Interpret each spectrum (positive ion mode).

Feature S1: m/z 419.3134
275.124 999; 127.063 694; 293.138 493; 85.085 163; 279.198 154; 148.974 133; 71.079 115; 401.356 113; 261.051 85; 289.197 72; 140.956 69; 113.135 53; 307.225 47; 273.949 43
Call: Best ion formula, uncertain: C26H43O4+. Some main peaks are unassigned, so the spectrum may be mixed. Retention time: 1862 s.

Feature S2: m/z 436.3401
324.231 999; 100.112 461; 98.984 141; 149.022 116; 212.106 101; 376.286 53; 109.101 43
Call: Best ion formula, uncertain: C26H46NO4+. This spectrum alone may not be enough to confirm it. Retention time: 1946 s.

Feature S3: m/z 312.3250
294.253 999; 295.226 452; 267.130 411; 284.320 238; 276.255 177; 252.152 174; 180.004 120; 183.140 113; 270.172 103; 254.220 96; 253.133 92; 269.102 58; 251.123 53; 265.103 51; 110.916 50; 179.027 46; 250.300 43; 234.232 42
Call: Best ion formula, uncertain: C20H42NO+. This spectrum alone may not be enough to confirm it. Some main peaks are unassigned, so the spectrum may be mixed. Retention time: 1886 s.

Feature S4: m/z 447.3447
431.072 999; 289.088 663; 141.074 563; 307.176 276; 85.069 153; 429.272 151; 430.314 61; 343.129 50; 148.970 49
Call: Best ion formula, uncertain: C28H47O4+. This scan alone may not settle the call. Some main peaks are unassigned, so the spectrum may be mixed. Retention time: 1959 s.

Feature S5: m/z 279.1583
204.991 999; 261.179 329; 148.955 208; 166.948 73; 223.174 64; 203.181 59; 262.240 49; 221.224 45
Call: Ion formula C16H23O4+; adduct and structure open. This scan alone may not settle the call. Some main peaks are unassigned, so the spectrum may be mixed. Retention time: 2014 s.

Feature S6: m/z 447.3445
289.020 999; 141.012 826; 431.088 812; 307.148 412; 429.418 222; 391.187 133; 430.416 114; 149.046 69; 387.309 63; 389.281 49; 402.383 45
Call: Best ion formula, uncertain: C28H47O4+. This ion alone may not settle the call. Some main peaks are unassigned, so the spectrum may be mixed. Retention time: 1868 s.

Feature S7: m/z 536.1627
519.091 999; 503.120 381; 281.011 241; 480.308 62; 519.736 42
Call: Likely siloxane background ion. This scan alone may not settle the call. Retention time: 2028 s.

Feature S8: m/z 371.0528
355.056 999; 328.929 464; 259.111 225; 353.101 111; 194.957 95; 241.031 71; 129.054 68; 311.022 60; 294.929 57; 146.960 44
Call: Likely metal adduct ion. This scan alone may not settle the call. Retention time: 2018 s.

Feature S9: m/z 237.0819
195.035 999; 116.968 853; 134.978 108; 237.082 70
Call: Probably not a sample metabolite as such: calcium adduct ion, CaC8H21O3S+. Retention time: 1921 s.

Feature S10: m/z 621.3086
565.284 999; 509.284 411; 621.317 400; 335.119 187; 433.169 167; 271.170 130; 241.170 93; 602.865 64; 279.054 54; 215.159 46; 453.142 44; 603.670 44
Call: Ion C33H51O7P2+, likely [M+H]+ of C33H50O7P2; structure open. Class: Benzene and substituted derivatives. This scan alone may not settle the call. Retention time: 2010 s.
Possible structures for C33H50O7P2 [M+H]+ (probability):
  CC(C)(C)c1ccc(OP2OCC3(CO2)COP(=O)(Oc2ccc(C(C)(C)C)cc2C(C)(C)C)OC3)c(C(C)(C)C)c1 0.29
  CC(C)(C)c1ccc(OP2(=O)OCC3(CO2)COP(=O)(c2ccc(C(C)(C)C)cc2C(C)(C)C)OC3)c(C(C)(C)C)c1 (in silico) 0.03
  none of these 0.68
Fragment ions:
  279.054: C10H17O5P2+
  433.169: C23H31O4P2+
  565.284: C30H47O6P2+ (loss of C3H4O)

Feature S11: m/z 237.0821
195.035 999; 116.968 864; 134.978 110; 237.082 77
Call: Probably not a sample metabolite as such: calcium adduct ion, CaC8H21O3S+. Retention time: 1981 s.

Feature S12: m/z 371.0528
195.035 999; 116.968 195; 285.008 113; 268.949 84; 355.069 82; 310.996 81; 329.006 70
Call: Likely metal adduct ion. Retention time: 1951 s.

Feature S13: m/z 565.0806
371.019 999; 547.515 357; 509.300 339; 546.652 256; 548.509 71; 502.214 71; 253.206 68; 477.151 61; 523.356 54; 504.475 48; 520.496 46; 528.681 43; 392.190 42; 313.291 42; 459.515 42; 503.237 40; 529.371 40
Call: Best ion formula, uncertain: C16H27N2O16P2+. Retention time: 2005 s.

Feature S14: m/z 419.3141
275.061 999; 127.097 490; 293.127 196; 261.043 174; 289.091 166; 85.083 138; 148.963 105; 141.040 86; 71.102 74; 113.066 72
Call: Best ion formula, uncertain: C26H43O4+. This scan alone may not settle the call. Some main peaks are unassigned, so the spectrum may be mixed. Retention time: 1981 s.

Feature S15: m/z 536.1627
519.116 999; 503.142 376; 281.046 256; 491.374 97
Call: Likely siloxane background ion. This scan alone may not settle the call. Retention time: 1899 s.

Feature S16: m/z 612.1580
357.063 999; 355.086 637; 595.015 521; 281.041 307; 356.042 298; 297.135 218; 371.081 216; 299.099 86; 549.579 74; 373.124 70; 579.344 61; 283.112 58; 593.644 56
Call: Likely siloxane background ion. This scan alone may not settle the call. Retention time: 2026 s.

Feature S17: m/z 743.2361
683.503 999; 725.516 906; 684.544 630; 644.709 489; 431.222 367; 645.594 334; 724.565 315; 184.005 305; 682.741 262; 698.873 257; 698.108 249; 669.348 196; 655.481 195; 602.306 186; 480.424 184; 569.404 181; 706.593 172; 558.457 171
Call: Best ion formula, uncertain: C33H43O19+. Some main peaks are unassigned, so the spectrum may be mixed. Retention time: 1916 s.

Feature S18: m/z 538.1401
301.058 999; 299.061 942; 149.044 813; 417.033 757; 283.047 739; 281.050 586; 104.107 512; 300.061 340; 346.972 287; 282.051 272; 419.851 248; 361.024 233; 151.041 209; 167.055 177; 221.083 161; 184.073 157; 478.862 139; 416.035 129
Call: Low-mass fragments fit 104.107 C5H14NO+. Commonly read as 104.107 (choline), though other structures fit. Retention time: 1893 s.

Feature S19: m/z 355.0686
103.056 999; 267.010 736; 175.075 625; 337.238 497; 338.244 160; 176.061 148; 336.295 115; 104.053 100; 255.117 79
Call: Likely siloxane background ion. This scan alone may not settle the call. Retention time: 1938 s.

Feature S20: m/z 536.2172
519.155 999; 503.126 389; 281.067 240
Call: Likely siloxane background ion. This scan alone may not settle the call. Retention time: 1958 s.

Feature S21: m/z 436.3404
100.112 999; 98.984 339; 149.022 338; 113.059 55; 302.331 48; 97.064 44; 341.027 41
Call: Best ion formula, uncertain: C26H46NO4+. This ion alone may not settle the call. Retention time: 1873 s.
Fragment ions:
  97.064: C6H9O+
  113.059: C6H9O2+
  149.022: C8H5O3+

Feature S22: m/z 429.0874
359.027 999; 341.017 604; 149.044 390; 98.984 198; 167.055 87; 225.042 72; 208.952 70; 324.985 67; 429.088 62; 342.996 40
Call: Likely siloxane background ion. Retention time: 1988 s.

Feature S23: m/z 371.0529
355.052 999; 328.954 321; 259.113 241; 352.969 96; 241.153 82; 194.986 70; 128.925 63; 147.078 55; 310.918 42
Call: Likely metal adduct ion. This scan alone may not settle the call. Retention time: 1875 s.

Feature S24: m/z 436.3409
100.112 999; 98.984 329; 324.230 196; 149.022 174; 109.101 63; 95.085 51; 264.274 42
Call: Low-mass fragments fit 109.101 C8H13+, 100.112 C6H14N+, 95.085 C7H11+. Retention time: 2007 s.

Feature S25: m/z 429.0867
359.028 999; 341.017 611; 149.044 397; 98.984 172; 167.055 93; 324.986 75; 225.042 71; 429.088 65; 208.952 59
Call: Likely siloxane background ion. Retention time: 1926 s.

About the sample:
Source: Mus musculus
MS platform: LTQ Orbitrap Velos Pro
Method: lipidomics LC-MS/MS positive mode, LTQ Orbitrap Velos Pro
Time: 2 days
Material: lung
Project: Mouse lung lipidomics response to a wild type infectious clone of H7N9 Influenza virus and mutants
Keywords: omics, lipidomics, H7N9
